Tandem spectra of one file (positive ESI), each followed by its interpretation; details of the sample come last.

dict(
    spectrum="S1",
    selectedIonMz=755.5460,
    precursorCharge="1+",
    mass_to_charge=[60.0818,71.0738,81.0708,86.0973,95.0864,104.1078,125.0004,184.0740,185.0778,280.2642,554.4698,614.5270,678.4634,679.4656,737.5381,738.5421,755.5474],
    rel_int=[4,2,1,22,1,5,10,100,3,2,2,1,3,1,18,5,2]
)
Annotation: Losses from the precursor: H2O to 737.5381. Fragments with one fitting formula: 104.1078 C5H14NO+, 86.0973 C5H12N+. No formula scored well. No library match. Observed at 12.8 min.

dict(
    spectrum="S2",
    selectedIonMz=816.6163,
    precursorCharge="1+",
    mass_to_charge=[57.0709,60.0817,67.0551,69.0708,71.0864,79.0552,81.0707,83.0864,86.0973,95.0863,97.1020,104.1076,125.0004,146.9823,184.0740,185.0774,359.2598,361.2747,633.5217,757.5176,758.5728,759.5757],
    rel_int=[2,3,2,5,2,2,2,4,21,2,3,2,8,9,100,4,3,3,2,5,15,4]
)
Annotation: Fragments with one fitting formula: 86.0973 C5H12N+, 69.0708 C5H9+. No formula scored well. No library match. Observed at 12.8 min.

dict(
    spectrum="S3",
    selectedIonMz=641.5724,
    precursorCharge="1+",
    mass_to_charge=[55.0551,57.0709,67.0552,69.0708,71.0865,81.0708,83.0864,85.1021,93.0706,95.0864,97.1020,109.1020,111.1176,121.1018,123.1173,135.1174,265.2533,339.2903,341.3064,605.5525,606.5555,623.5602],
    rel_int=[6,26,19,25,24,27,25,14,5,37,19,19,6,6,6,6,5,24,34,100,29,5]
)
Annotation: Ion formula probably C39H77O6+. Observed at 12.8 min.
Peak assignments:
  605.5525 = C39H73O4+ loss of 2 H2O
  341.3064 = C21H41O3+
  339.2903 = C21H39O3+
  265.2533 = C18H33O+
  135.1174 = C10H15+
  123.1173 = C9H15+
  121.1018 = C9H13+
  111.1176 = C8H15+
  109.1020 = C8H13+
  97.1020 = C7H13+
  95.0864 = C7H11+
  93.0706 = C7H9+
  85.1021 = C6H13+
  83.0864 = C6H11+
  81.0708 = C6H9+
  71.0865 = C5H11+
  69.0708 = C5H9+
  67.0552 = C5H7+
  57.0709 = C4H9+
  55.0551 = C4H7+

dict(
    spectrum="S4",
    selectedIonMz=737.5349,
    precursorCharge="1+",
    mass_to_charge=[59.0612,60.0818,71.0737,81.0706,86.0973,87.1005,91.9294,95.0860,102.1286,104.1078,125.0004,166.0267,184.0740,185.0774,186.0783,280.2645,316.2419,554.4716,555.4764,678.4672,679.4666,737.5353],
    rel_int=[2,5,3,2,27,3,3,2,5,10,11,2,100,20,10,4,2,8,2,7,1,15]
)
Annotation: Fragments with one fitting formula: 104.1078 C5H14NO+, 86.0973 C5H12N+. No formula scored well. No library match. Observed at 12.8 min.

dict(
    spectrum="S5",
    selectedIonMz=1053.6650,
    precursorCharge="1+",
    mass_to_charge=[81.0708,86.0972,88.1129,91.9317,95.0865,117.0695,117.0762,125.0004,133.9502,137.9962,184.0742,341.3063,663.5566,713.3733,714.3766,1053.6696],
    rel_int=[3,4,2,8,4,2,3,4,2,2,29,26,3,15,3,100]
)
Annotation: Fragments with one fitting formula: 95.0865 C7H11+, 88.1129 C5H14N+, 86.0972 C5H12N+, 81.0708 C6H9+. No formula scored well. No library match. Observed at 12.8 min.

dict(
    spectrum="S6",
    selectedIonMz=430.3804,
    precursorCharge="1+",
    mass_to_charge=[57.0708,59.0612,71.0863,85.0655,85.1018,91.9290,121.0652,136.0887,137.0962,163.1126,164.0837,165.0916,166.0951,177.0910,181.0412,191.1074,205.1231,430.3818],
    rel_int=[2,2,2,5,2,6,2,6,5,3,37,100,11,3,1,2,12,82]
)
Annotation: Tentative formulas, best first: C27H48N3O+ (score 0.64, explains 87%). Top candidate: [M+H]+ of C27H47N3O. Assuming C27H48N3O+: peaks explained: 164.0837 C8H10N3O+, 137.0962 C9H13O+, 136.0887 C7H10N3+, 85.0655 C5H9O+. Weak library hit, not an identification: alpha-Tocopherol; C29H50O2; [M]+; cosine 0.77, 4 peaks. Observed at 12.8 min.

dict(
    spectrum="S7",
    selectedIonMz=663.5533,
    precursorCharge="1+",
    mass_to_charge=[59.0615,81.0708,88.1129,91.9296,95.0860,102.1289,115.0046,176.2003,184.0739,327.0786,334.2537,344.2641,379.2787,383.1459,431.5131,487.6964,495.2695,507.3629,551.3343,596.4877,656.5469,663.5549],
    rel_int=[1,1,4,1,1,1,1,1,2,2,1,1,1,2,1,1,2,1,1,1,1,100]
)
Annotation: Fragments with one fitting formula: 102.1289 C6H16N+, 95.0860 C7H11+, 88.1129 C5H14N+, 81.0708 C6H9+, 59.0615 C2H7N2+. No formula scored well. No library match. Observed at 12.8 min.

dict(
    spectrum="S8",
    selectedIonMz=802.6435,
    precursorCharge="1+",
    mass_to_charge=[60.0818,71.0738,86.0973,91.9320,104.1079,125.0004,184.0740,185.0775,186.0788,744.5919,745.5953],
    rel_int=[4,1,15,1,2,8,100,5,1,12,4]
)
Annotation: Tentatively the lipid SM 39:3;O3 (C44H85N2O7P, [M+NH4]+). Observed at 12.8 min.
Peak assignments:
  744.5919 = C42H83NO7P+ loss of C2H6N2
  125.0004 = C2H6O4P+
  86.0973 = C5H12N+

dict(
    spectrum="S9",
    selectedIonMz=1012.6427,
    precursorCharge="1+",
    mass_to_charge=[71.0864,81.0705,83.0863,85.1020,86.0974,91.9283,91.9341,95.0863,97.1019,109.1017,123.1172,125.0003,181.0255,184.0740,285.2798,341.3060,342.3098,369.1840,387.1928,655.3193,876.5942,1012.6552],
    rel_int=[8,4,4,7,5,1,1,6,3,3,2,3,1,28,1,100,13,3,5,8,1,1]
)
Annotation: Fragments with one fitting formula: 95.0863 C7H11+, 85.1020 C6H13+, 71.0864 C5H11+. No formula scored well. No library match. Observed at 12.8 min.

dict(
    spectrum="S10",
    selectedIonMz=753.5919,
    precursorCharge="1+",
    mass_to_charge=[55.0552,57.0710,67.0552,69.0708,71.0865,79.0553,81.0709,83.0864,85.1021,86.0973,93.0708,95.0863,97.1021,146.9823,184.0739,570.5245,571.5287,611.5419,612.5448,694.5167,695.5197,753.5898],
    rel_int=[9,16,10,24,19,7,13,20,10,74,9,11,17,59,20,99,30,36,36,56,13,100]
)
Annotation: Probably SM 36:1;O2, C41H83N2O6P, as [M+Na]+. Observed at 12.9 min.
Peak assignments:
  753.5898 = C41H83N2NaO6P+ precursor
  694.5167 = C38H74NNaO6P+ loss of C3H9N
  146.9823 = C2H5NaO4P+
  97.1021 = C7H13+
  95.0863 = C7H11+
  93.0708 = C7H9+
  86.0973 = C5H12N+
  85.1021 = C6H13+
  83.0864 = C6H11+
  81.0709 = C6H9+
  79.0553 = C6H7+
  71.0865 = C5H11+
  69.0708 = C5H9+
  67.0552 = C5H7+
  57.0710 = C4H9+
  55.0552 = C4H7+

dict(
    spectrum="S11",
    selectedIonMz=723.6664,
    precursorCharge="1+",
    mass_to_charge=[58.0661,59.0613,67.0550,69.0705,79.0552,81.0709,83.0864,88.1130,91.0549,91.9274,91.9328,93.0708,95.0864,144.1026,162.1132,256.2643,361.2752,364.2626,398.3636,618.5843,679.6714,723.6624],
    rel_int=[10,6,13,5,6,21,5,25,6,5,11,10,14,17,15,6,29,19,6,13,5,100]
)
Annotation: Fragments with one fitting formula: 95.0864 C7H11+, 93.0708 C7H9+, 91.0549 C7H7+, 88.1130 C5H14N+, 83.0864 C6H11+, 81.0709 C6H9+, 79.0552 C6H7+, 69.0705 C5H9+, 67.0550 C5H7+, 59.0613 C2H7N2+, 58.0661 C3H8N+. No formula scored well. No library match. Observed at 12.9 min.

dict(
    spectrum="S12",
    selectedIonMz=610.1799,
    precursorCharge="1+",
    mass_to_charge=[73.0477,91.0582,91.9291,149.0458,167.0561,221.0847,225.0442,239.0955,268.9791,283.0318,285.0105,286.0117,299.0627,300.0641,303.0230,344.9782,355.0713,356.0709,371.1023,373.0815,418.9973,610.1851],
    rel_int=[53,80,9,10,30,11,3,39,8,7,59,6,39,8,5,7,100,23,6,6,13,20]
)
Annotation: Reads as siloxane background ion. Observed at 12.9 min.

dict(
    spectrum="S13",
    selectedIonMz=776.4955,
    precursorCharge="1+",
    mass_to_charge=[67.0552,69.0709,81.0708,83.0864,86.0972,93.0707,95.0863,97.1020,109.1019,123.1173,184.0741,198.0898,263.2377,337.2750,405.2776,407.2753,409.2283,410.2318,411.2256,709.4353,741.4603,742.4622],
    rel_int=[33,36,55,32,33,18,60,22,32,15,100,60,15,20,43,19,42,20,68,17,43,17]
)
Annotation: Losses from the precursor: H2O + NH3 to 741.4603. Fragments with one fitting formula: 123.1173 C9H15+, 109.1019 C8H13+, 97.1020 C7H13+, 95.0863 C7H11+, 93.0707 C7H9+, 86.0972 C5H12N+, 83.0864 C6H11+, 81.0708 C6H9+, 69.0709 C5H9+, 67.0552 C5H7+. No formula scored well. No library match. Observed at 12.9 min.

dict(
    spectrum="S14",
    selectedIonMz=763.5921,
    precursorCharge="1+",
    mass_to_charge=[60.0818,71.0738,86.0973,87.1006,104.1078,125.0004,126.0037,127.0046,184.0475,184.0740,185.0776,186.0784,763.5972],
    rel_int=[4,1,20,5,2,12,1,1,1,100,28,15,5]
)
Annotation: Ion formula probably C41H84N2O8P+. Observed at 12.9 min.
Peak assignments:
  763.5972 = C41H84N2O8P+ precursor
  125.0004 = C2H6O4P+
  86.0973 = C5H12N+
  60.0818 = C3H10N+

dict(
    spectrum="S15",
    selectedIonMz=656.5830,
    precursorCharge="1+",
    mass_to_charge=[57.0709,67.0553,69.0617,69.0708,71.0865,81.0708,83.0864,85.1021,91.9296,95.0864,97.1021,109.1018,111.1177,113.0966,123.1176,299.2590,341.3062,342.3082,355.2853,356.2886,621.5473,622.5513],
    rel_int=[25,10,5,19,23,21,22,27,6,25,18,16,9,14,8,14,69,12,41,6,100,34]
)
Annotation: Ion formula probably C39H78NO6+. Observed at 12.9 min.
Peak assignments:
  621.5473 = C39H73O5+ loss of H2O + NH3
  355.2853 = C21H39O4+
  341.3062 = C21H41O3+
  299.2590 = C18H35O3+
  123.1176 = C9H15+
  113.0966 = C7H13O+
  111.1177 = C8H15+
  109.1018 = C8H13+
  97.1021 = C7H13+
  95.0864 = C7H11+
  85.1021 = C6H13+
  83.0864 = C6H11+
  81.0708 = C6H9+
  71.0865 = C5H11+
  69.0708 = C5H9+
  67.0553 = C5H7+
  57.0709 = C4H9+

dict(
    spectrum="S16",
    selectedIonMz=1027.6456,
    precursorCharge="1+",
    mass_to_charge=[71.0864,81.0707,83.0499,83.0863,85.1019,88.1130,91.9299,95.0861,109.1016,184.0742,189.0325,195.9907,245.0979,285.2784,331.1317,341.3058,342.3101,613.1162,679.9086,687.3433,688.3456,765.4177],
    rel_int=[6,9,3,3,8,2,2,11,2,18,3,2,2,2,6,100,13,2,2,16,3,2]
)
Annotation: Fragments with one fitting formula: 95.0861 C7H11+, 85.1019 C6H13+, 81.0707 C6H9+, 71.0864 C5H11+. No formula scored well. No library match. Observed at 13.0 min.

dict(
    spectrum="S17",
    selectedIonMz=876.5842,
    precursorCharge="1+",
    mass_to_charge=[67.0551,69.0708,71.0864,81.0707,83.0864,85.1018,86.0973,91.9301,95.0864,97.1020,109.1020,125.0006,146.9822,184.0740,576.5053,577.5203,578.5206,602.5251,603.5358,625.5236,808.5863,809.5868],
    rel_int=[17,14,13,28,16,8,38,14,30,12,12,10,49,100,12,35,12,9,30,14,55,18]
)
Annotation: Fragments with one fitting formula: 109.1020 C8H13+, 97.1020 C7H13+, 95.0864 C7H11+, 86.0973 C5H12N+, 85.1018 C6H13+, 83.0864 C6H11+, 81.0707 C6H9+, 71.0864 C5H11+, 69.0708 C5H9+, 67.0551 C5H7+. No formula scored well. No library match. Observed at 13.0 min.

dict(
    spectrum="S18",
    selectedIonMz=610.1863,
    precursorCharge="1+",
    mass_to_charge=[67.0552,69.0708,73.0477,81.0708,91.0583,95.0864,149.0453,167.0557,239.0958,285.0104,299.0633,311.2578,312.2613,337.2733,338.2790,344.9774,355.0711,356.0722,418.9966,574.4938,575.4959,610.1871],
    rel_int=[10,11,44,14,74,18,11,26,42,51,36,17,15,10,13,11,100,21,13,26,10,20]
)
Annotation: Reads as siloxane background ion. Observed at 13.0 min.

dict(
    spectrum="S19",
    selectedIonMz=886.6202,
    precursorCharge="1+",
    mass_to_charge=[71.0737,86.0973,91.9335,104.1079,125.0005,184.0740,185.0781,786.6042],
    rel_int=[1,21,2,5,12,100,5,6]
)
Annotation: Likely formula C48H88NO11P ([M+H]+, ion C48H89NO11P+). Likely class: Glycerophospholipids. Observed at 13.0 min.
Chance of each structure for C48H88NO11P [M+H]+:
  CCCCCC=CCC(O)C(O)CCCCCCCC(=O)OCC(COP(=O)([O-])OCC[N+](C)(C)C)OC(=O)CCCCCCCCCCc1oc(CCCCC)c(C)c1C, p=0.06
  CCCCCC=CCC=CCCCCCCCCCC(=O)OC(COC(=O)CCCCCCC1C(O)CC(O)C1C=CC(O)CCCCC)COP(=O)([O-])OCC[N+](C)(C)C, p=0.05
  CCCCCC=CCC=CCCCCCCCCCC(=O)OCC(COP(=O)([O-])OCC[N+](C)(C)C)OC(=O)CCCCCCC1C(O)CC(O)C1C=CC(O)CCCCC, p=0.04
  CCCCCC=CCC(O)C(O)CCCCCCCC(=O)OC(COC(=O)CCCCCCCCCCc1oc(CCCCC)c(C)c1C)COP(=O)([O-])OCC[N+](C)(C)C, p=0.04
  something else, p=0.81
Peak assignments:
  786.6042 = C44H85NO8P+
  125.0005 = C2H6O4P+
  104.1079 = C5H14NO+
  86.0973 = C5H12N+

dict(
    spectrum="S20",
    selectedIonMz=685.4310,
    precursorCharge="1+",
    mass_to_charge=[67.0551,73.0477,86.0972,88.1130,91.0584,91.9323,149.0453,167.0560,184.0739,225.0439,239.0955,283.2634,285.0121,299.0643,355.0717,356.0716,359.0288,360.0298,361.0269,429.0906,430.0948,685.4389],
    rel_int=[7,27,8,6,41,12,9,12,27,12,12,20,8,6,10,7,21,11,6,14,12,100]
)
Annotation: Reads as siloxane background ion. Observed at 13.1 min.

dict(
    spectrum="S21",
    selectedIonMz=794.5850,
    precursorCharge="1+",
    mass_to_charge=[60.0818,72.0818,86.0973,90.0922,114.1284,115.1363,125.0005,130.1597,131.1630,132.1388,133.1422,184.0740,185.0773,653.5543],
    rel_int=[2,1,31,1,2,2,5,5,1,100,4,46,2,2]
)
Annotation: Fragments with one fitting formula: 132.1388 C7H18NO+, 130.1597 C8H20N+, 86.0973 C5H12N+. No formula scored well. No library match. Observed at 13.1 min.

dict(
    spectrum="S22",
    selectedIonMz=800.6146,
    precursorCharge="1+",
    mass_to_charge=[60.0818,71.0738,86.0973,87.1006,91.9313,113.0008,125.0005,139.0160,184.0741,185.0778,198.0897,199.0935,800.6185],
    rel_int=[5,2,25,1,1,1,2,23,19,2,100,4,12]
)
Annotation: Tentatively CCCCCCCCC=CCCCCCCCC(=O)OCC(COP(=O)(OC)OCC[N+](C)(C)C)OC(=O)CCCCCCCC=CCCCCCCCC or a related isomer (C45H87NO8P, [M]+). Likely class: Glycerophospholipids. Observed at 13.1 min.
Chance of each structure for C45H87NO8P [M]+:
  CCCCCCCCC=CCCCCCCCC(=O)OCC(COP(=O)(OC)OCC[N+](C)(C)C)OC(=O)CCCCCCCC=CCCCCCCCC, p=0.59
  something else, p=0.41
Peak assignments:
  800.6185 = C45H87NO8P+ precursor
  198.0897 = C6H17NO4P+
  139.0160 = C3H8O4P+
  86.0973 = C5H12N+
  60.0818 = C3H10N+

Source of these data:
Species: Homo sapiens
Instrument: Q-Exactive
Preparation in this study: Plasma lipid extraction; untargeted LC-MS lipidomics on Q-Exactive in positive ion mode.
Material: plasma
Clinical group: normal control
Method: positive mode LC-MS, Q-Exactive
Title: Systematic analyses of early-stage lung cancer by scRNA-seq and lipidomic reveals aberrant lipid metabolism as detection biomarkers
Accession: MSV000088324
